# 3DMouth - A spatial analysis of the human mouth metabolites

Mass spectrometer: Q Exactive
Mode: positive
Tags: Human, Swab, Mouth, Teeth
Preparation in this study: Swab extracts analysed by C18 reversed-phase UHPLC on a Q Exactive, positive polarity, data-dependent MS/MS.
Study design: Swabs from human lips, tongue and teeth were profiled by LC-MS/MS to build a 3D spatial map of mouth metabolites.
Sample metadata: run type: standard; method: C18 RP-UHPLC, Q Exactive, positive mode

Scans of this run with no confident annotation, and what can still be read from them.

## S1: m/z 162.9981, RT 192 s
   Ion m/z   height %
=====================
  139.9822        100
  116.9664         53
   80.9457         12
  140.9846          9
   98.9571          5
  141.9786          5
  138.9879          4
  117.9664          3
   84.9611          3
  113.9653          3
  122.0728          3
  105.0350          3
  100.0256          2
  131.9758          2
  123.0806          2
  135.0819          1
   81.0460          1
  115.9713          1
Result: Reads as inorganic or metal-containing ion. Confidence 0.80.

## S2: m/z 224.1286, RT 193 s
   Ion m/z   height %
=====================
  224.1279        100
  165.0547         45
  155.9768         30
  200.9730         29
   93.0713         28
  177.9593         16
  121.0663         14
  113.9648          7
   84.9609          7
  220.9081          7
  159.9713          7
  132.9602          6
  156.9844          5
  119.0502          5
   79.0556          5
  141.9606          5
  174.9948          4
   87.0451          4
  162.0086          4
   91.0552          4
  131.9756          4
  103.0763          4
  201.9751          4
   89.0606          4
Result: Ion formula probably C12H18NO3+. A better scan would help confirm this.

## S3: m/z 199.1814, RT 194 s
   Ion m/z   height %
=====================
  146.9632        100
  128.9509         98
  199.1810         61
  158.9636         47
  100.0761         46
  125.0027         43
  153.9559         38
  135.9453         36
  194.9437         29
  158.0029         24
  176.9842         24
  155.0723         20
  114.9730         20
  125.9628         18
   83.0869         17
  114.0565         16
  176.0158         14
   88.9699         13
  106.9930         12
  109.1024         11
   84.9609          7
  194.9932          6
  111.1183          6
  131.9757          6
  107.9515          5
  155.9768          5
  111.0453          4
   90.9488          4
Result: Ion formula probably C11H23N2O+. This spectrum alone may not be enough to confirm it. Much of the strong signal is not assigned to this ion.

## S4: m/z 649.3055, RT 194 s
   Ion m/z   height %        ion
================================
  155.0702        100 C8H11O3+
  217.1068         24 C10H17O5+
  649.3107         22 precursor
  173.0834         20
  156.0756          7
  111.0453          6  C6H7O2+
  389.1856          4
  294.3444          4
   83.0506          3
Result: Ion formula probably C30H49O15+. Confidence 0.66.
Possible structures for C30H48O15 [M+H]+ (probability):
  O=C1CCCCC(=O)OCCOCCOC(=O)CCCCC(=O)OCCOCCOC(=O)CCCCC(=O)OCCOCCO1 (in silico): 0.22
  none of these: 0.78

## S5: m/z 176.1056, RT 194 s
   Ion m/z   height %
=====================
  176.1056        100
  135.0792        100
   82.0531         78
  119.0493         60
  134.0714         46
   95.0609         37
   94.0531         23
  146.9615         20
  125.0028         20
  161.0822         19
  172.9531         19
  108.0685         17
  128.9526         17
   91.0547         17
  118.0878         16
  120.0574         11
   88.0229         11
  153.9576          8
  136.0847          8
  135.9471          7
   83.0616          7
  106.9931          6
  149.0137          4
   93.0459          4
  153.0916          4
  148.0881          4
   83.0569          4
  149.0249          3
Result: By mass alone: 134.0714 C7H8N3+, 118.0878 C5H12NO2+, 91.0547 C7H7+, 83.0616 C4H7N2+. Formula: undetermined. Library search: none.

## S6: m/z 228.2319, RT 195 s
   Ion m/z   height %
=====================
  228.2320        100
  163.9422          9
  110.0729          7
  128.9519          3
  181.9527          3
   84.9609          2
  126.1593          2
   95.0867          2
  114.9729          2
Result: The ion is C14H30NO+. A better scan would help confirm this.

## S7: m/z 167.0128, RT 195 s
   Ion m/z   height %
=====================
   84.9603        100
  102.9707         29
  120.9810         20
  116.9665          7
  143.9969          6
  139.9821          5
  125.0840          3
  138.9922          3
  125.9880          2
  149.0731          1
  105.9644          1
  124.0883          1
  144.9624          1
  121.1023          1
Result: Reads as inorganic or metal-containing ion. Confidence 0.80.

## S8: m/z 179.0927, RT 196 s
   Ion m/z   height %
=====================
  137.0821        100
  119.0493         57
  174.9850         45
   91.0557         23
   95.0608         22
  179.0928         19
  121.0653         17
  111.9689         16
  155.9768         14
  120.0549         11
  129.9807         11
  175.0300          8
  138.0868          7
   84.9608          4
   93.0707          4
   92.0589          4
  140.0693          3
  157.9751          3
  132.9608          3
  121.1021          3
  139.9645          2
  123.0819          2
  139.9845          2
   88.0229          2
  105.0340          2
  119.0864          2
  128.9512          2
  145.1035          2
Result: Ion formula probably C8H11N4O+.

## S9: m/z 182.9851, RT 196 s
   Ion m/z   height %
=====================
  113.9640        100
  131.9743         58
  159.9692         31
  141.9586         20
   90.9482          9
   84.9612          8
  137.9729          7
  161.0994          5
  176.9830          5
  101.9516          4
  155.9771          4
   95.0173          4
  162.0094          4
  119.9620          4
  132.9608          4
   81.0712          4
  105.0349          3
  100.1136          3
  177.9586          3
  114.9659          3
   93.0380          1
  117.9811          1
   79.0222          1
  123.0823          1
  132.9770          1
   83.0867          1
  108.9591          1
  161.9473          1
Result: Reads as inorganic or metal-containing ion. Confidence 0.80.

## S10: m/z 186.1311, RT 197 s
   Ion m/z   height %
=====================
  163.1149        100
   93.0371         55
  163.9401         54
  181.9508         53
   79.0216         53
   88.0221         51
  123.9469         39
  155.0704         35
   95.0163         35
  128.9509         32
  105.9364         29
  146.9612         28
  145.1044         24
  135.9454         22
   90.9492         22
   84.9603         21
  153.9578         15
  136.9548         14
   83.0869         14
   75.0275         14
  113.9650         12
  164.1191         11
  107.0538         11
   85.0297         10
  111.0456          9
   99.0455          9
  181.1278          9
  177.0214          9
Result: Ion formula probably C10H20NS+. Much of the strong signal is not assigned to this ion.

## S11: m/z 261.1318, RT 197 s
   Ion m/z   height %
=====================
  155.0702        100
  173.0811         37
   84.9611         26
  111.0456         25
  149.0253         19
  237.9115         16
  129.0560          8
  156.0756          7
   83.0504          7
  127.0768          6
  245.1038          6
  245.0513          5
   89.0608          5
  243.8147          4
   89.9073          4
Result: Likely magnesium adduct ion: MgC12H19N3O2+. Confidence 0.65.

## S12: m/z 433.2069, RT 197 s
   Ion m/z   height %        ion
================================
  155.0702        100 C8H11O3+
  433.2066         37 precursor
  173.0809         22 C8H13O4+
  217.1070         16 C10H17O5+
  111.0443         14  C6H7O2+
  156.0735         10
  389.1805          9 C18H29O9+ (loss of C2H4O)
   83.0497          7   C5H7O+
  129.0547          4  C6H9O3+
  127.0756          4
  218.1106          2
  345.1530          2
  390.1831          2
  261.1326          2
  101.0598          2
  199.0961          2
  174.0843          2
  113.0598          2
   83.0860          1
   89.0237          1
  137.0600          1
Result: [M+H]+ of C20H32O10; best candidate, uncertain: 1,4,7,14,17,20-hexaoxacyclohexacosane-8,13,21,26-tetrone, O=C1CCCCC(=O)OCCOCCOC(=O)CCCCC(=O)OCCOCCO1. Likely class: Carboxylic acids and derivatives. Confidence 0.67.
Possible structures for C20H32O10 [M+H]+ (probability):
  1,4,7,14,17,20-hexaoxacyclohexacosane-8,13,21,26-tetrone, O=C1CCCCC(=O)OCCOCCOC(=O)CCCCC(=O)OCCOCCO1: 0.67
  none of these: 0.33

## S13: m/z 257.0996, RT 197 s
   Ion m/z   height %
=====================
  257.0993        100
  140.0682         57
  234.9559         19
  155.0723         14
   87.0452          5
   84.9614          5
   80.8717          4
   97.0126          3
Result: Ion formula probably C10H18NaO6+. This ion alone may not settle the call.

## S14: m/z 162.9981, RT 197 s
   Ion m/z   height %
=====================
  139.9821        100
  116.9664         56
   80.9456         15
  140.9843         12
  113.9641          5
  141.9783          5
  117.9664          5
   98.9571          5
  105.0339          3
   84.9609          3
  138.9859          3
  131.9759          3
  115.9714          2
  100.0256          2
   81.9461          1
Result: Reads as inorganic or metal-containing ion. Confidence 0.80.

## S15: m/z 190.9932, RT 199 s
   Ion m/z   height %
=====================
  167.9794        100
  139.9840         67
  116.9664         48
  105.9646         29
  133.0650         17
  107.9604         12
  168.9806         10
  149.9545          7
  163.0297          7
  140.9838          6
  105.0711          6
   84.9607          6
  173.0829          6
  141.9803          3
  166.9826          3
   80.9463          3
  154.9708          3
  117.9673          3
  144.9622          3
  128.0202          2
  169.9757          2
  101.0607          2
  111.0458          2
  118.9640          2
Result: Reads as inorganic or metal-containing ion. Confidence 0.80.
